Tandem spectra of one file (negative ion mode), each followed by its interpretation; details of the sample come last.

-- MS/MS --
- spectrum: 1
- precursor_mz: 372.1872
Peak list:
> 74.0233(0.17)
> 87.0593(0.21)
> 88.0414(0.81) <C3H6NO2->
> 113.0363(0.08) <C4H5N2O2->
> 114.0559(0.17) <C5H8NO2->
> 115.0907(0.12)
> 118.0566(0.12)
> 127.0523(0.17) <C5H7N2O2->
> 141.0717(0.12) <C11H9->
> 158.0938(1.00) <C6H12N3O2->
> 159.0777(0.57) <C6H11N2O3->
> 186.1195(0.30)
> 213.0171(0.12)
> 230.1102(0.12)
> 239.1496(0.12)
> 257.1623(0.17) <C11H21N4O3- loss of C4H5NO3>
> 328.1902(0.17)
> 372.1858(0.57) <C15H26N5O6- precursor>
Assignment: Ion formula probably C15H26N5O6-. Retention time: 5.9 min.
Ranked candidates for C15H27N5O6 [M-H]-: CC(N)C(=O)NC(C)C(=O)NC(C)C(=O)NC(C)C(=O)NC(C)C(=O)O (31%) | none of these (69%)

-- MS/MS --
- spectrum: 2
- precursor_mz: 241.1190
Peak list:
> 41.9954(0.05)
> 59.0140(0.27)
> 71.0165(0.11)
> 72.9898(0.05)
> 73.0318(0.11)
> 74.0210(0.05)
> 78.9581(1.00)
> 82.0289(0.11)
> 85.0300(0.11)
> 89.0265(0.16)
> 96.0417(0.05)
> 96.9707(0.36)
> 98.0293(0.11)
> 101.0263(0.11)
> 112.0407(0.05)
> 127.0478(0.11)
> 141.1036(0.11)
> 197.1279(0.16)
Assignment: Losses from the precursor: CO2 to 197.1279. Fragments with one fitting formula: 112.0407 C5H6NO2-, 85.0300 C4H5O2-, 59.0140 C2H3O2-. No confident formula. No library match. Retention time: 5.9 min.

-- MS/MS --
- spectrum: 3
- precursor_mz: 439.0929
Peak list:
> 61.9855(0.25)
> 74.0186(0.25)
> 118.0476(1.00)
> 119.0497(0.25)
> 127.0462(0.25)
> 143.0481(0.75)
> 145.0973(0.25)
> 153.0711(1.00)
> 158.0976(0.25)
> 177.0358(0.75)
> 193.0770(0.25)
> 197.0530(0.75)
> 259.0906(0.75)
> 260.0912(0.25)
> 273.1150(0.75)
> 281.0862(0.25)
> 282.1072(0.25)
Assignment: Fragments with one fitting formula: 158.0976 C11H12N-, 145.0973 C6H13N2O2-. No confident formula. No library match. Retention time: 5.9 min.

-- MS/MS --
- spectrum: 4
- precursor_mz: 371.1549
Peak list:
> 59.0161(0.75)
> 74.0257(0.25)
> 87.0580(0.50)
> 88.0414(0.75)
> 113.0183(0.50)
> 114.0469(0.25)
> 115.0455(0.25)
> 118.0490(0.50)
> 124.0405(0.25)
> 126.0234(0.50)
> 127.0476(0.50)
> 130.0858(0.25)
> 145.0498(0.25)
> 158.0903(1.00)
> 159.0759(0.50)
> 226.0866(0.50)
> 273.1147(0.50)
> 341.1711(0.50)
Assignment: Fragments with one fitting formula: 88.0414 C3H6NO2-, 74.0257 C2H4NO2-. Commonly read as 74.0257 (glycinate), though other structures fit. No confident formula. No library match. The spectrum may be mixed. Retention time: 5.9 min.

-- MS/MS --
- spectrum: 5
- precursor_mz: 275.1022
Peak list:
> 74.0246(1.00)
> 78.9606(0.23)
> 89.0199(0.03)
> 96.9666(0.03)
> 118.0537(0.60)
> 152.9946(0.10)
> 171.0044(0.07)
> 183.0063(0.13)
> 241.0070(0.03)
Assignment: Fragments with one fitting formula: 74.0246 C2H4NO2-. Commonly read as 74.0246 (glycinate), though other structures fit. Tentative formulas, best first: C14H15N2O4- (score 0.26, explains 56%). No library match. Retention time: 5.9 min.

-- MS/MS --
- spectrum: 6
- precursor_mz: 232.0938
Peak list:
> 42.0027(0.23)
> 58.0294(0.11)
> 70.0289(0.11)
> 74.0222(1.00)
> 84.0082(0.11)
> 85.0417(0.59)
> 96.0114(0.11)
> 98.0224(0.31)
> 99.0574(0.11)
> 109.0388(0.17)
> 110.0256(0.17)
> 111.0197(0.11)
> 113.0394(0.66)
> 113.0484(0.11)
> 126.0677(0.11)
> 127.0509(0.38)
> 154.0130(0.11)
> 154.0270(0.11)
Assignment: Ion formula probably C8H14N3O5-. Retention time: 5.9 min.

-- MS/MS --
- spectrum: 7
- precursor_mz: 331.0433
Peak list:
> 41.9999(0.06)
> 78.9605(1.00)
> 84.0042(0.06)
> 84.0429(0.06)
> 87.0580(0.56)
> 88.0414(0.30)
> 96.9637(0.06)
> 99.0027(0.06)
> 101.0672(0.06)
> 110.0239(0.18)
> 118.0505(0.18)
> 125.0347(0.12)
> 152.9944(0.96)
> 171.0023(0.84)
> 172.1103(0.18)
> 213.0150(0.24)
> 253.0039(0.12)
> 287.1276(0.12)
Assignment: Likely formula C9H17O11P ([M-H]-, ion C9H16O11P-). The spectrum may be mixed. Retention time: 5.9 min.

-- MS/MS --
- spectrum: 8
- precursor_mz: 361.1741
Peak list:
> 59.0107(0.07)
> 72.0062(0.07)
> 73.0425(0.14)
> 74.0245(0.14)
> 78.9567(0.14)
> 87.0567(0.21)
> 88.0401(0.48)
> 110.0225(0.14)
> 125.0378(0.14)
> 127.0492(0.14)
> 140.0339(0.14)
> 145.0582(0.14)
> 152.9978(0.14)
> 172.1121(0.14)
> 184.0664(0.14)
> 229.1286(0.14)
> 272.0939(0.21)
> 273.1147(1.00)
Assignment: Fragments with one fitting formula: 88.0401 C3H6NO2-, 87.0567 C3H7N2O-, 74.0245 C2H4NO2-. No confident formula. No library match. Retention time: 5.9 min.

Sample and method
Source: Homo sapiens
Instrument: ABI Sciex 6600 TripleTOF
Strain: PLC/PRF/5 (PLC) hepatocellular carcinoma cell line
Material: Cultured cells
Genotype: wild type
Sample: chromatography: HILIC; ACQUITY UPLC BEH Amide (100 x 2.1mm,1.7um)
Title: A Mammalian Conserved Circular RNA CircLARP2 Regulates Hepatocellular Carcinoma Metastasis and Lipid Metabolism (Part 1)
